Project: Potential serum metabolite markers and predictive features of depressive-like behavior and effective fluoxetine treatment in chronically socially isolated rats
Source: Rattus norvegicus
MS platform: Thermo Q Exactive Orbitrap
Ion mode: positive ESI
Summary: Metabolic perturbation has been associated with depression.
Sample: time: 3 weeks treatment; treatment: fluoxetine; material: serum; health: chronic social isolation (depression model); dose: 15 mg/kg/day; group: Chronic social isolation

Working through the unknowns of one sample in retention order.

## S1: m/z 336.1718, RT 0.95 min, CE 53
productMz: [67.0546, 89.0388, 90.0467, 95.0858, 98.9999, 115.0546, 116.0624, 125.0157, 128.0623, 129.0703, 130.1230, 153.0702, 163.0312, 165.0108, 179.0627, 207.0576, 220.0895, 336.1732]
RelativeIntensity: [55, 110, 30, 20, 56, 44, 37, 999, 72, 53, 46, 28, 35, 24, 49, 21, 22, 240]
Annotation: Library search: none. Candidate ion formulas, none certain: C19H27ClNO2+ (score 0.79, explains 100%); C18H27NO3P+ (score 0.11, explains 100%). Top candidate: [M+H]+ of C19H26ClNO2. Under C19H27ClNO2+: main product ions: 179.0627 C11H12Cl+, 130.1230 C7H16NO+, 129.0703 C10H9+, 125.0157 C7H6Cl+, 115.0546 C9H7+, 98.9999 C5H4Cl+, 89.0388 C7H5+, 67.0546 C5H7+.

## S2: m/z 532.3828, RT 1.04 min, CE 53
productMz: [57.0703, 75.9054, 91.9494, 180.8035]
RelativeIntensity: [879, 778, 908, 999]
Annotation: Ion formula probably C28H54NO8+. This scan alone may not settle the call. Some main peaks are unassigned, so the spectrum may be mixed.

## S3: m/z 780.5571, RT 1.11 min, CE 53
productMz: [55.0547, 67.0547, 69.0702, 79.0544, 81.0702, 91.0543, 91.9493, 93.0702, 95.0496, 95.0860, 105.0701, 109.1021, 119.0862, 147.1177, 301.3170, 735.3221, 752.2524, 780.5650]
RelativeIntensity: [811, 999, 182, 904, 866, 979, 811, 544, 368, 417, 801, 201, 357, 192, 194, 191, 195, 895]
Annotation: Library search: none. Formula: undetermined.

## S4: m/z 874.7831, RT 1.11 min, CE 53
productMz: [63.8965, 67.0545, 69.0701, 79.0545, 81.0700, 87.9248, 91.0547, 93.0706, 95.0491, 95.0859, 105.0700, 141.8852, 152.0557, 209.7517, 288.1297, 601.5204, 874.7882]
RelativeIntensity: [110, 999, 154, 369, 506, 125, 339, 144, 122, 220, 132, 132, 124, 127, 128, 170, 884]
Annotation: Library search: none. Formula: undetermined.

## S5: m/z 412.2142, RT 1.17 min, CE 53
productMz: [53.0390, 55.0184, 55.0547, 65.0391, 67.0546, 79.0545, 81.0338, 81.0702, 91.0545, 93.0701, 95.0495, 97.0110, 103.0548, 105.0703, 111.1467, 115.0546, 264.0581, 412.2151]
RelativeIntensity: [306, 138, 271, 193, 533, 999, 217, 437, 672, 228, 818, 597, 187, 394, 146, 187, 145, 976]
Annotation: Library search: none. Candidate ion formulas, none certain: C21H34NO5S+ (score 0.86, explains 89%); C24H31ClN3O+ (score 0.13, explains 82%). Top candidate: [M+H]+ of C21H33NO5S. Under C21H34NO5S+: peaks explained: 115.0546 C9H7+, 105.0703 C8H9+, 103.0548 C8H7+, 97.0110 C5H5S+, 95.0495 C6H7O+, 93.0701 C7H9+, 91.0545 C7H7+, 81.0702 C6H9+, 81.0338 C5H5O+, 79.0545 C6H7+, 67.0546 C5H7+, 65.0391 C5H5+, 55.0547 C4H7+, 55.0184 C3H3O+, 53.0390 C4H5+.

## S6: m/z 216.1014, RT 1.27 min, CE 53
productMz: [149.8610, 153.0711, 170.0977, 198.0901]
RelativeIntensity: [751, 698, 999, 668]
label: [null, "C12H9+ (CH5NO2 lost)", "C12H12N+ (CH2O2 lost)", null]
Annotation: Ion C13H14NO2+, likely [M+H]+ of C13H13NO2; structure open. (p = 0.73) The spectrum may be mixed.

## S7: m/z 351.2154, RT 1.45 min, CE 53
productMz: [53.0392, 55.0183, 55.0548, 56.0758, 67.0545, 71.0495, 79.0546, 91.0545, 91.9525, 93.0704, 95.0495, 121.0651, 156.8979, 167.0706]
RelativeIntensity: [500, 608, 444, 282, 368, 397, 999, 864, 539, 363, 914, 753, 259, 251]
label: ["C4H5+", "C3H3O+", "C4H7+", null, "C5H7+", "C4H7O+", "C6H7+", "C7H7+", null, "C7H9+", "C6H7O+", "C8H9O+", null, "C9H11O3+"]
Annotation: Ion C20H31O5+, likely [M+H]+ of C20H30O5; structure open. (p = 0.89)

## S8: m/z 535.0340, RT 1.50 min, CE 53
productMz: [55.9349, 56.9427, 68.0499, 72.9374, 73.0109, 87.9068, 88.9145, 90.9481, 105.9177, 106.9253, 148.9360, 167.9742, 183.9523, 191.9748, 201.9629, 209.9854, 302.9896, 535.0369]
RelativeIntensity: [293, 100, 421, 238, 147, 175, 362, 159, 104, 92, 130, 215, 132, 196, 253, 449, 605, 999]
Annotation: Likely inorganic or metal-containing ion. (p = 0.80)
